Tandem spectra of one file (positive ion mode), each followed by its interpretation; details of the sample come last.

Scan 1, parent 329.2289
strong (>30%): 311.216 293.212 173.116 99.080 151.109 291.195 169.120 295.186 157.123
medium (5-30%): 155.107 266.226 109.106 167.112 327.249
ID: Ion formula probably C18H33O5+. A better scan would help confirm this. Much of the strong signal is not assigned to this ion. Eluted at 265 s.

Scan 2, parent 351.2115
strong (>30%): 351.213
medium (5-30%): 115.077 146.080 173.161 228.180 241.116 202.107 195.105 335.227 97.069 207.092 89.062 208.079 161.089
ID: Ion formula probably C18H32NaO5+. Another ion of the same compound would help confirm this. Much of the strong signal is not assigned to this ion. Eluted at 265 s.

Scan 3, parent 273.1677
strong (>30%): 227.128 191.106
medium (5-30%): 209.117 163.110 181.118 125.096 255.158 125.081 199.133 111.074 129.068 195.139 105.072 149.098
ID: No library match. No formula scored well. Precursor loses H2O to 255.158, C2H6O to 227.128. Eluted at 267 s.

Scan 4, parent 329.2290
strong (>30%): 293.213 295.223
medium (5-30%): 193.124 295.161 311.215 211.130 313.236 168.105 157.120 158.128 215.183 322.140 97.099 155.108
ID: Ion formula probably C18H33O5+. A better scan would help confirm this. Much of the strong signal is not assigned to this ion. Eluted at 267 s.

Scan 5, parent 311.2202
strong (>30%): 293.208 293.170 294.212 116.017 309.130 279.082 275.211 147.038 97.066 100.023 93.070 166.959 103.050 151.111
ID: Ion formula probably C18H31O4+. A better scan would help confirm this. Much of the strong signal is not assigned to this ion. Eluted at 268 s.

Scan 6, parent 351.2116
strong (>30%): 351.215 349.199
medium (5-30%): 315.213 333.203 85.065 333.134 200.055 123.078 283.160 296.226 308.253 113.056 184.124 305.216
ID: Ion formula probably C18H32NaO5+. Another ion of the same compound would help confirm this. Much of the strong signal is not assigned to this ion. Eluted at 268 s.

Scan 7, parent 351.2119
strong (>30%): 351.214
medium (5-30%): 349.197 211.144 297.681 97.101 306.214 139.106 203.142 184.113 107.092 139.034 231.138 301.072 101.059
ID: Ion formula probably C20H31O5+. A better scan would help confirm this. Eluted at 269 s.

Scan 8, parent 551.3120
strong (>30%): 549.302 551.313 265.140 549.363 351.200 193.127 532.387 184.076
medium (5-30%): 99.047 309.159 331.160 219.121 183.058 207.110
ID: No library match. No formula scored well. Eluted at 270 s.

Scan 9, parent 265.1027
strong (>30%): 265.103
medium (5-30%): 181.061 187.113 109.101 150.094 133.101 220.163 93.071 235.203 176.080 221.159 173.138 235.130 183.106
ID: Ion formula probably C12H18NaO5+. Another ion of the same compound would help confirm this. Eluted at 274 s.

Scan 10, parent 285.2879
strong (>30%): 285.289 [C17H37N2O+ precursor] 240.231 [C15H30NO+ (C2H7N lost)]
medium (5-30%): 241.234 113.060
weak (<5%): 183.173
ID: Likely N-[3-(Dimethylamino)propyl]dodecanamide, CCCCCCCCCCCC(=O)NCCCN(C)C or a close isomer (C17H36N2O, [M+H]+). Eluted at 278 s.
Possible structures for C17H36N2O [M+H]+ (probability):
  89% N-[3-(Dimethylamino)propyl]dodecanamide, CCCCCCCCCCCC(=O)NCCCN(C)C
  11% something else

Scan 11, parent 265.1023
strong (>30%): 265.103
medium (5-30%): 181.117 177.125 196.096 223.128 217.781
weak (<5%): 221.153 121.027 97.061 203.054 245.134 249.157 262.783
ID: Ion formula probably C12H18NaO5+. Another ion of the same compound would help confirm this. Eluted at 278 s.

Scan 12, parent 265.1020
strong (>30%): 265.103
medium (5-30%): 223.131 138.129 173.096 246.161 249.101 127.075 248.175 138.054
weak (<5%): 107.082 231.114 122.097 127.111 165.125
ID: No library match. No formula scored well. Precursor loses H2S to 231.114. By mass alone: 138.129 C9H16N+. Eluted at 279 s.

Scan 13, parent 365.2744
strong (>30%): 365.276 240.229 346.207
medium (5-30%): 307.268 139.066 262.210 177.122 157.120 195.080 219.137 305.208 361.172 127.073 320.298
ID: Ion formula probably C19H38N2NaO3+. A better scan would help confirm this. Much of the strong signal is not assigned to this ion. Eluted at 280 s.

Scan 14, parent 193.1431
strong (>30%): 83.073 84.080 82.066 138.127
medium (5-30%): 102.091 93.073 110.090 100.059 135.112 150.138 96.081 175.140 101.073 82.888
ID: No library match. No formula scored well. Precursor loses HNCO to 150.138. By mass alone: 84.080 C5H10N+, 82.066 C5H8N+. Eluted at 280 s.

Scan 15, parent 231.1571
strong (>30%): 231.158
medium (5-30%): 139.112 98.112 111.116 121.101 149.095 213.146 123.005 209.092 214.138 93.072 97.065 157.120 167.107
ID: Ion formula C12H23O4+; adduct and structure open. A better scan would help confirm this. Eluted at 282 s.

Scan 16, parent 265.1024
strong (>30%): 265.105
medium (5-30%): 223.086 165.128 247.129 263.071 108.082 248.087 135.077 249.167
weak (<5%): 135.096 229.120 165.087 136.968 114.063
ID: Ion formula probably C12H18NaO5+. Another ion of the same compound would help confirm this. Eluted at 282 s.

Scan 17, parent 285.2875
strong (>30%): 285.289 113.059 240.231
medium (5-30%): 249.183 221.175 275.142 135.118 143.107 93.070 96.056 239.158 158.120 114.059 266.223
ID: Ion formula C17H37N2O+; adduct and structure open. A better scan would help confirm this. Eluted at 282 s.

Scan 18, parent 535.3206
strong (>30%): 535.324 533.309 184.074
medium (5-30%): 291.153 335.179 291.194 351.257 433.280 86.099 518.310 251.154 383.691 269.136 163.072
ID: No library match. No formula scored well. Eluted at 284 s.

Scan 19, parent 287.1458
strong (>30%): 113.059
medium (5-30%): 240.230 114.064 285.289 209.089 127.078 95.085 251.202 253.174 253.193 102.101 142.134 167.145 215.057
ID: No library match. No formula scored well. By mass alone: 102.101 C4H12N3+. Eluted at 284 s.

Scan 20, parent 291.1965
strong (>30%): 273.184 [C18H25O2+ (H2O lost)] 274.195 291.196 [C18H27O3+ precursor]
medium (5-30%): 241.080 254.108 165.128 [C11H17O+] 231.135 233.071 275.135 219.106 249.067 257.149 97.099 123.082 [C8H11O+]
ID: Ion formula probably C18H27O3+. Eluted at 286 s.

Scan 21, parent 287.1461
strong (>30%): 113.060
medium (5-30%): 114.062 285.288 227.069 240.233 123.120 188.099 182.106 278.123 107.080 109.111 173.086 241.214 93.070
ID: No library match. No formula scored well. By mass alone: 107.080 C3H11N2O2+. Eluted at 286 s.

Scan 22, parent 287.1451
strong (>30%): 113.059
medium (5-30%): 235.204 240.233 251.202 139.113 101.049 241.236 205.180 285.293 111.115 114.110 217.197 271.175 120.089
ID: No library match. No formula scored well. Precursor loses C6H8O6 to 111.115. By mass alone: 139.113 C9H15O+, 111.115 C8H15+. Eluted at 288 s.

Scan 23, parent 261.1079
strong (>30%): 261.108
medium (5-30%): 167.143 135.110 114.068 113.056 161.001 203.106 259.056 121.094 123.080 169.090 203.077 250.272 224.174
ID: Ion formula probably C13H18NaO4+. Another ion of the same compound would help confirm this. Eluted at 289 s.

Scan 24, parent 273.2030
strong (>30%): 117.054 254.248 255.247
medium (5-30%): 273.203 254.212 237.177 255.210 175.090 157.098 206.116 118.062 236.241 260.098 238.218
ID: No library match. No formula scored well. By mass alone: 117.054 C5H9O3+. Eluted at 292 s.

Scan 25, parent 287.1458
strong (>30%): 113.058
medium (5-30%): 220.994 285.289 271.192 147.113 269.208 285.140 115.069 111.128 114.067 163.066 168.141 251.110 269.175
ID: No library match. No formula scored well. Eluted at 292 s.

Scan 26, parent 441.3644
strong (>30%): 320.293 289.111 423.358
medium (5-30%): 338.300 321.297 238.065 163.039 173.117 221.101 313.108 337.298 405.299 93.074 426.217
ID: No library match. No formula scored well. Precursor loses H2O to 423.358. Eluted at 295 s.

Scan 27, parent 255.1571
strong (>30%): 227.127 [C12H19O4+ (C2H4 lost)] 163.114 [C11H15O+ (C3H8O3 lost)]
medium (5-30%): 228.130 255.160 [C14H23O4+ precursor] 209.110 145.100 [C11H13+] 109.063 [C7H9O+] 111.043 [C6H7O2+] 107.049 [C7H7O+] 107.084 [C8H11+] 119.083 117.082 121.102 [C9H13+] 121.060
ID: Likely formula C14H22O4 ([M+H]+, ion C14H23O4+). A better scan would help confirm this. Eluted at 296 s.

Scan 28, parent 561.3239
strong (>30%): 373.223 [C19H33O7+] 543.318 [C28H47O10+ (H2O lost)] 227.128 [C12H19O4+] 355.213 [C19H31O6+] 189.111 [C9H17O4+] 401.215 [C20H33O8+] 525.307 [C28H45O9+ (2 H2O lost)] 369.228 [C20H33O6+] 245.137 [C12H21O5+] 383.202
medium (5-30%): 230.249 544.317 213.111 [C11H17O4+] 387.236 [C20H35O7+]
ID: Ion formula probably C28H49O11+. Eluted at 297 s.

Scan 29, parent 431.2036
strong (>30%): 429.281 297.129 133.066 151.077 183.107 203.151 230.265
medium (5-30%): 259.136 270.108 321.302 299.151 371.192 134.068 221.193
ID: Ion formula probably C24H31O7+. A better scan would help confirm this. Much of the strong signal is not assigned to this ion. Eluted at 298 s.

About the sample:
Source: Homo sapiens
Instrument: maXis
Sample: method: reverse phase C18, positive ESI, Maxis Impact II; time: Week 3; clinical group: healthy; material: skin swab, lower back
Data set: Lululemon clothes study
MassIVE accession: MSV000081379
